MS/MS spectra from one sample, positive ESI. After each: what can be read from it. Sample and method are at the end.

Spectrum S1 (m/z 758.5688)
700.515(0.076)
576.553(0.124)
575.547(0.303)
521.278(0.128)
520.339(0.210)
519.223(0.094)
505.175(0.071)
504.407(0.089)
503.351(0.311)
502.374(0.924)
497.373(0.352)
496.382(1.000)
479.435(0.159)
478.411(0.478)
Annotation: Tentative composition C42H81NO8P+. A better scan would help confirm this. tR 712 s.

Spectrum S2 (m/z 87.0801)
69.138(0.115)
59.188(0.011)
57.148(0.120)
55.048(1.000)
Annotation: Tentative composition C5H11O+. A better scan would help confirm this. Much of the strong signal is not assigned to this ion. tR 721 s.

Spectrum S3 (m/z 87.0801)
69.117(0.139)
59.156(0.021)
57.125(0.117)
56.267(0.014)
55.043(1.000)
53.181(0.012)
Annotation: Tentative composition C5H11O+. A better scan would help confirm this. Much of the strong signal is not assigned to this ion. tR 715 s.

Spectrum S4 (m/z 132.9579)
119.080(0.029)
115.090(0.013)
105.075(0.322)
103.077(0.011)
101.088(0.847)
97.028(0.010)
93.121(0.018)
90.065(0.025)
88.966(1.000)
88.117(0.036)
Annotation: Reads as inorganic or metal-containing ion. A better scan would help confirm this. tR 686 s.

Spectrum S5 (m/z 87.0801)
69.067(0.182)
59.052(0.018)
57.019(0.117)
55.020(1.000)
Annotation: Composition C5H11O+; not identified further. A better scan would help confirm this. Much of the strong signal is not assigned to this ion. tR 713 s.

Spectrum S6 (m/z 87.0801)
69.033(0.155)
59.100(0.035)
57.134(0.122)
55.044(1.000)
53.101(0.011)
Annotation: Tentative composition C5H11O+. A better scan would help confirm this. Much of the strong signal is not assigned to this ion. tR 709 s.

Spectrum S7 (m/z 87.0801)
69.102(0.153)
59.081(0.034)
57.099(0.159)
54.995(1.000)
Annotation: Composition C5H11O+; not identified further. A better scan would help confirm this. Much of the strong signal is not assigned to this ion. tR 720 s.

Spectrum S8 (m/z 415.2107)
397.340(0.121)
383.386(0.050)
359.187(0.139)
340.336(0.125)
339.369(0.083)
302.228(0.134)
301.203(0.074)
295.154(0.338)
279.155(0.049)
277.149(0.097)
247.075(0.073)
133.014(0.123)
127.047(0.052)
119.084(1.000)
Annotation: Tentative composition C24H31O6+. A better scan would help confirm this. tR 695 s.
Assigned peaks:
- m/z 119.084 C9H11+
- m/z 133.014 C4H5O5+
- m/z 295.154 C16H23O5+
- m/z 359.187 C21H27O5+

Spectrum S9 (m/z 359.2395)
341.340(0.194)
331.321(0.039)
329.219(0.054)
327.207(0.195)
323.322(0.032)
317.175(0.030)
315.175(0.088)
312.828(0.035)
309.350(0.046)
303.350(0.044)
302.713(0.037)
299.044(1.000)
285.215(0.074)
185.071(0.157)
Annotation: Reads as siloxane background ion. A better scan would help confirm this. tR 712 s.

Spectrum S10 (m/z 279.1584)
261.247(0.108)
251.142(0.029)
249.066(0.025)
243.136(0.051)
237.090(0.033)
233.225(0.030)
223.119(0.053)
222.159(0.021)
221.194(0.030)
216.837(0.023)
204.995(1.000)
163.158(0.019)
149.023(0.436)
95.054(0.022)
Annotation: Composition C16H23O4+; not identified further. A better scan would help confirm this. Much of the strong signal is not assigned to this ion. tR 717 s.

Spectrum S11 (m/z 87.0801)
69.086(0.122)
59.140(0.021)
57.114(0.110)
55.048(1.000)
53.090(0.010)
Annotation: Tentative composition C5H11O+. A better scan would help confirm this. Much of the strong signal is not assigned to this ion. tR 719 s.

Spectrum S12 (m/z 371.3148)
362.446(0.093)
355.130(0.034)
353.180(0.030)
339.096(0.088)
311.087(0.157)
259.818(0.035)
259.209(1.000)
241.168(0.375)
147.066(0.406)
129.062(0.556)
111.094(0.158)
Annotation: Tentative composition C22H43O4+. A better scan would help confirm this. Much of the strong signal is not assigned to this ion. tR 702 s.

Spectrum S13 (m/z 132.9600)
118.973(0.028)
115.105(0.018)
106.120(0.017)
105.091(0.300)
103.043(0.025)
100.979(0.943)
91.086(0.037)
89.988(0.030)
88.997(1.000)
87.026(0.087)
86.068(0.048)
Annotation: Reads as inorganic or metal-containing ion. A better scan would help confirm this. tR 688 s.

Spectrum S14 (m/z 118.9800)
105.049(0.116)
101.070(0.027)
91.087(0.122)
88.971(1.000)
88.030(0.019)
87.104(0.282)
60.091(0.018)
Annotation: Reads as inorganic or metal-containing ion. A better scan would help confirm this. tR 691 s.

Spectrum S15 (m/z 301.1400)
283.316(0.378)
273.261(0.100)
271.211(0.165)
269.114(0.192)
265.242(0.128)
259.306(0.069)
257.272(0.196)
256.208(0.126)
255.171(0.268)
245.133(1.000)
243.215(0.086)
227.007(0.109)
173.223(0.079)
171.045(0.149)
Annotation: Tentative composition C16H22NaO4+. Another ion of the same compound would help confirm this. Much of the strong signal is not assigned to this ion. tR 711 s.

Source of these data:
Acquired on: LTQ Orbitrap Velos (Thermo Scientific)
Run details: run type: pooled QC
Data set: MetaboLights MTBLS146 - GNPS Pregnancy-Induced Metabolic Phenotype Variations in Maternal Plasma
Tags: Homo sapiens
